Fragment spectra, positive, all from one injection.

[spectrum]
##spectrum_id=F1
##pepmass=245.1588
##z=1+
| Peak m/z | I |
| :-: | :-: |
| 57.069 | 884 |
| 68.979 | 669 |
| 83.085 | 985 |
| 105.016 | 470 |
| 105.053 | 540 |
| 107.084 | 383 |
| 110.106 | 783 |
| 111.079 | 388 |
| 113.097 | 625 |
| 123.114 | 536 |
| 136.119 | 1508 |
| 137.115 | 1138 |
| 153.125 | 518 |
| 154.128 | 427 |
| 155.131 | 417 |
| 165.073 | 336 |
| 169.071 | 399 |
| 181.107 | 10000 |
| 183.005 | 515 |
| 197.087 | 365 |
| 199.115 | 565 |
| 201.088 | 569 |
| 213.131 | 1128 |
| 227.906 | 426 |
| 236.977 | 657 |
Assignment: Unknown. RT 890 s.

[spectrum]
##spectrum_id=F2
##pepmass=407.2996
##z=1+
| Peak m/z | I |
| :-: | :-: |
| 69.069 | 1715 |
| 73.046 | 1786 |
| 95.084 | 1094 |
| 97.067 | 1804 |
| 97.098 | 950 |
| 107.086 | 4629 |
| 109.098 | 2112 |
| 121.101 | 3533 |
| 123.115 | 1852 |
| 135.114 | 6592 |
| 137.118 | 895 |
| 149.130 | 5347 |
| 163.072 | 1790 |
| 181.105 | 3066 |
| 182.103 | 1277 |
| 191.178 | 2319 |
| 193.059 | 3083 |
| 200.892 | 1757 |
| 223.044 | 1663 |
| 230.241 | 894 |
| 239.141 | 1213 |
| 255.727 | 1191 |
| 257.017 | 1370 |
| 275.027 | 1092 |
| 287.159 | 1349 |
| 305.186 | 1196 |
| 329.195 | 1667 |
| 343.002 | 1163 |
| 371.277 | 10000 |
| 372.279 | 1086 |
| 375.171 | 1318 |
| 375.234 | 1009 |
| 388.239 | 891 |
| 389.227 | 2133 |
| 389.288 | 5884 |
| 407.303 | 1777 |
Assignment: Ion formula probably C21H43O7+. Some main peaks are unassigned, so the spectrum may be mixed. RT 893 s.

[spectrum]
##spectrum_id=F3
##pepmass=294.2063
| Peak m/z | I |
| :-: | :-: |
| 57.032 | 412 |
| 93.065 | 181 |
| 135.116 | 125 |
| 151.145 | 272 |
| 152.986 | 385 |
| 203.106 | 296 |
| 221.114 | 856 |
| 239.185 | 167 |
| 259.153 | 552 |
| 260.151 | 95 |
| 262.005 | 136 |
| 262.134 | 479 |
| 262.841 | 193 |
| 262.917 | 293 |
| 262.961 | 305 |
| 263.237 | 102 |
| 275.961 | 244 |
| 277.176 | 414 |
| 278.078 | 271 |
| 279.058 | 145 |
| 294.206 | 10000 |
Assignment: Ion formula probably C17H28NO3+. This scan alone may not settle the call. RT 894 s.

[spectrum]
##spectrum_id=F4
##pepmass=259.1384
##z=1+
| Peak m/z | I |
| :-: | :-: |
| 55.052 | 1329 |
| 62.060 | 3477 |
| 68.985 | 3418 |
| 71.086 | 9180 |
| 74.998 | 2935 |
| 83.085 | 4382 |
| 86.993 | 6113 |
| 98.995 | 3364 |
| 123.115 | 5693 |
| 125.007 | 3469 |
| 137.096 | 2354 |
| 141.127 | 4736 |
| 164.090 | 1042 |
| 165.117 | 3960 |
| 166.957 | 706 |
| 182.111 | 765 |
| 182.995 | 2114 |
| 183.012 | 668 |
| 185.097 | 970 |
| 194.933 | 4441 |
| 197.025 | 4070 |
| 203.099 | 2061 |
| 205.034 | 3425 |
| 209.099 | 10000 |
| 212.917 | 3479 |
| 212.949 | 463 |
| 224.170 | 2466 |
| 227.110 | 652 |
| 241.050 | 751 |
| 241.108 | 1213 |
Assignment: Not annotated. RT 891 s.

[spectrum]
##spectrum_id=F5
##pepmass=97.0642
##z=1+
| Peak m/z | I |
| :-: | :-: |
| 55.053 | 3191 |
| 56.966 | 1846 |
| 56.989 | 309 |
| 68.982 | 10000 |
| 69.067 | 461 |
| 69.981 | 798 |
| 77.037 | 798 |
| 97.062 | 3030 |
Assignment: Ion formula probably C6H9O+. May be an in-source fragment. Some main peaks are unassigned, so the spectrum may be mixed. RT 894 s.

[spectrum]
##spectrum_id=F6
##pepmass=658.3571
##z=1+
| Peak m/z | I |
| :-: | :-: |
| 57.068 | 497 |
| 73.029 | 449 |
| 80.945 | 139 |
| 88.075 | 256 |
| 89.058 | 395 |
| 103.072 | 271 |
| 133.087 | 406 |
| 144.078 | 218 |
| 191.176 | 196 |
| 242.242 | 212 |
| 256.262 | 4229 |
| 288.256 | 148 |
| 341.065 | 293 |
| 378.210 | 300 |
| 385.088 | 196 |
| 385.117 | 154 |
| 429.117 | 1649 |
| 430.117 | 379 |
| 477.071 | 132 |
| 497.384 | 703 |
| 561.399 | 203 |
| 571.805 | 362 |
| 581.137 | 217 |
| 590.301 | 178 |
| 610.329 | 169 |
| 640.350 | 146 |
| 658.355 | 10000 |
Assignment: Unknown. RT 896 s.

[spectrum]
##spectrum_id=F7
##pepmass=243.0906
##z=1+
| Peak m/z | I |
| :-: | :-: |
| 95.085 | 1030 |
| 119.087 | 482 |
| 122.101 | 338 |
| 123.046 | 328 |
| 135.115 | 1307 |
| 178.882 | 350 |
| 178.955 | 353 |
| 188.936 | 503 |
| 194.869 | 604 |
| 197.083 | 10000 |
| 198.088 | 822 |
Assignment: No confident match or formula. RT 890 s.

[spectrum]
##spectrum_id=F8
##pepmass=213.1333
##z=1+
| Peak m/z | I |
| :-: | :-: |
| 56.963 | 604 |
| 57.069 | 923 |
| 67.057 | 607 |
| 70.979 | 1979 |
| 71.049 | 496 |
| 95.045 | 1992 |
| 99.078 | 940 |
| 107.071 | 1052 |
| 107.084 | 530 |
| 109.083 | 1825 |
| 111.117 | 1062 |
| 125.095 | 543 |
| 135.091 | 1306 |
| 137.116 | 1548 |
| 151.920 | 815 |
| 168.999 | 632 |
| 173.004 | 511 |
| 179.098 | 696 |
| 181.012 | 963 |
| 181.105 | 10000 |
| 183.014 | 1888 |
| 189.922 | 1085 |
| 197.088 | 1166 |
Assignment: Not annotated. RT 890 s.

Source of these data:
Organism or sample type: Mus musculus
MS platform: 6545 Q-TOF LC/MS
Material: bronchoalveolar lavage fluid
Treatment: sham (no EV treatment)
Latitude and longitude as deposited: 40.00 N, 83.02 W
Extract: chloroform-methanol-water (1:3:1)
Health: ARDS model
Dataset: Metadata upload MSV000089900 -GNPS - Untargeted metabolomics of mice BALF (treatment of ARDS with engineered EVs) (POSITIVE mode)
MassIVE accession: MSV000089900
